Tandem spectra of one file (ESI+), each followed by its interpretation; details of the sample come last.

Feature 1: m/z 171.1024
strong (>30%): 99.0440 [C5H7O2+] 101.0236 [C4H5O3+] 107.0874 171.1027 [C9H15O3+ precursor]
medium (5-30%): 79.0541 [C6H7+] 83.0496 [C5H7O+] 85.0636 93.0701 [C7H9+] 97.1018 [C7H13+] 111.0445 [C6H7O2+] 115.0364 125.0964 [C8H13O+] 135.0785 153.0959
-> C9H15O3+; most likely C9H14O3 as [M+H]+. No structure assigned. This scan alone may not settle the call. Confidence 0.89. Retention time: 231 s.

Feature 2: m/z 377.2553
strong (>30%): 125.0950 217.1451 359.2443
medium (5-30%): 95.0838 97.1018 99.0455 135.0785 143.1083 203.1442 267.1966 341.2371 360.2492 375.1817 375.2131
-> Ion formula probably C19H37O7+. This scan alone may not settle the call. Retention time: 231 s.

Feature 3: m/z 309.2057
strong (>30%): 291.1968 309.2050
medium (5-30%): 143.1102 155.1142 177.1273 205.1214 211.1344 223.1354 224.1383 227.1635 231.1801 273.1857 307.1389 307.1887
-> The ion is C18H29O4+. Retention time: 231 s.
